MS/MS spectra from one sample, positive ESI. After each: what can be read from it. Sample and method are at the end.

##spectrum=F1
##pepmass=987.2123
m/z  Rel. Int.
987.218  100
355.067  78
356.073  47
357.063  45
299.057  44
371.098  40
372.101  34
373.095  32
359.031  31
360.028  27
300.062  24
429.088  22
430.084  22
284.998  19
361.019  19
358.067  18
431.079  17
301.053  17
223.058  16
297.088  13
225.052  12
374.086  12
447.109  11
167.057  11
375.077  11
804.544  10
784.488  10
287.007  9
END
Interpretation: Reads as siloxane background ion. A better scan would help confirm this. (p = 0.93). It comes off at 11.4 min.

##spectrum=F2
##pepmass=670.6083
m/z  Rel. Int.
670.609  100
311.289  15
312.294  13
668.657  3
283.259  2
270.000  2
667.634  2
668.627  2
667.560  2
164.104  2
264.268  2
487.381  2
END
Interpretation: Best ion formula, uncertain: C44H80NO3+. A better scan would help confirm this. It comes off at 11.4 min.

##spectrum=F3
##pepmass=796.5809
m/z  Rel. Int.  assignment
100.112  100  C6H14N+
184.072  45
796.592  17  C45H83NO8P+ (precursor)
101.113  11
615.500  9
146.980  7
616.488  7
185.071  6
666.486  5  C38H69NO6P+ loss of C7H14O2
739.488  5
END
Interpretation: Ion C45H83NO8P+, likely [M+H]+ of C45H82NO8P; structure open. (p = 0.81). It comes off at 11.5 min.

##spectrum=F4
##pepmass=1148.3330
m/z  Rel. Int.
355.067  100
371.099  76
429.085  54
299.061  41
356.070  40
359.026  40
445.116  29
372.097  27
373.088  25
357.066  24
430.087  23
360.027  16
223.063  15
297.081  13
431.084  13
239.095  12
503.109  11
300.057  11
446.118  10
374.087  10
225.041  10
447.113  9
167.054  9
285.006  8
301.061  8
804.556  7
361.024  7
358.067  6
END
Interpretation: Reads as siloxane background ion. (p = 0.95). It comes off at 11.7 min.

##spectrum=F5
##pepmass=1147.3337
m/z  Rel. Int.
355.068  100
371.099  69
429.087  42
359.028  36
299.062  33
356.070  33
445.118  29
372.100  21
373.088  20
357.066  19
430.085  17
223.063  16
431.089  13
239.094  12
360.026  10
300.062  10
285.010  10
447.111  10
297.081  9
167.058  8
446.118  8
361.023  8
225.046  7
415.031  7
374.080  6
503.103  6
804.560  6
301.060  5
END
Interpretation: Reads as siloxane background ion. (p = 0.95). It comes off at 11.7 min.

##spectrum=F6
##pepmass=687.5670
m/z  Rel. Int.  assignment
319.222  100  C18H32NaO3+
687.569  27  C45H76NaO3+ (precursor)
321.239  16  C18H34NaO3+
320.222  16
685.423  7
656.615  5
319.150  5
END
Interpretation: Probably CE 18:2;O, C45H76O3, as [M+Na]+. (p = 0.78). It comes off at 11.9 min.

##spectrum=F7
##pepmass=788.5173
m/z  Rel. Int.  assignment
184.073  100
185.072  23
164.008  12  C2H8NNaO4P+
186.074  7
146.980  7
647.496  7
648.507  5
125.001  5
784.470  5
END
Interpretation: Best ion formula, uncertain: C43H76NNaO8P+. A better scan would help confirm this. (p = 0.77). It comes off at 12.1 min.

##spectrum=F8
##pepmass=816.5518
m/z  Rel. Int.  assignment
804.553  100
184.073  67
805.555  66
745.481  44  C43H70O8P+ loss of C4H9N
621.481  37
769.485  33
146.982  31
645.480  25  C36H70O7P+ loss of C11H9NO
746.477  24  C42H69NO8P+ loss of C5H10
226.954  24
622.488  21
771.487  16
207.996  14
647.510  14
770.480  13
805.458  11
806.557  11
806.529  11
646.494  10
623.491  10
772.496  10
804.410  8
814.543  8
747.472  7
647.454  7
767.516  7
158.968  7  CH4O7P+
430.910  7
END
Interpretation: Best ion formula, uncertain: C47H79NO8P+. It comes off at 12.2 min.

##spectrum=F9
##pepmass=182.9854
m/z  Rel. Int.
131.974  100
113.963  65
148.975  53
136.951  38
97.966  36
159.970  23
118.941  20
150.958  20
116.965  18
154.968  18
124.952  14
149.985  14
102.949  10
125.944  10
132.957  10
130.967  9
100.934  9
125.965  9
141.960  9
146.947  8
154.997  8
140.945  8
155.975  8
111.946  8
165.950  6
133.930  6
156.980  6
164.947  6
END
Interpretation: Reads as inorganic or metal-containing ion. (p = 0.80). It comes off at 12.6 min.

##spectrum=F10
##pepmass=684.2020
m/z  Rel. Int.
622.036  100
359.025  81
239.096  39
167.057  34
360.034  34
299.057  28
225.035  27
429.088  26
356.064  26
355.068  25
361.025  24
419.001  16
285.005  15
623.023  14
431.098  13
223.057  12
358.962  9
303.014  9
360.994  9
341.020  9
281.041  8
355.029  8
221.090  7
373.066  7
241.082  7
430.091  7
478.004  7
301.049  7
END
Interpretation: Reads as siloxane background ion. A better scan would help confirm this. (p = 0.93). It comes off at 12.6 min.

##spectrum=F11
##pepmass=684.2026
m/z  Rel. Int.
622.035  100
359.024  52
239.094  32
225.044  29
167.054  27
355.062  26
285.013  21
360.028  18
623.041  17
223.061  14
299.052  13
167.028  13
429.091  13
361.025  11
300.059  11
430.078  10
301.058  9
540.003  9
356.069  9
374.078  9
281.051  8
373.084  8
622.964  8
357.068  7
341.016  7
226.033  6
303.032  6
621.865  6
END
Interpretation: Reads as siloxane background ion. A better scan would help confirm this. (p = 0.92). It comes off at 13.2 min.

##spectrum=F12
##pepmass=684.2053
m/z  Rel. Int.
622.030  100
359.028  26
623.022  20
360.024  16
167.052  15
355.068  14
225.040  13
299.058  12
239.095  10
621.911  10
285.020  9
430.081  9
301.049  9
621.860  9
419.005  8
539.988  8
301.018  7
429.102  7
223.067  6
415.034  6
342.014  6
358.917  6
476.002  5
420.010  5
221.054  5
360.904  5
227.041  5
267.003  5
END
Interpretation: Reads as siloxane background ion. A better scan would help confirm this. (p = 0.93). It comes off at 13.8 min.

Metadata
Source given for the study: animalia
MS platform: maXis
Preparation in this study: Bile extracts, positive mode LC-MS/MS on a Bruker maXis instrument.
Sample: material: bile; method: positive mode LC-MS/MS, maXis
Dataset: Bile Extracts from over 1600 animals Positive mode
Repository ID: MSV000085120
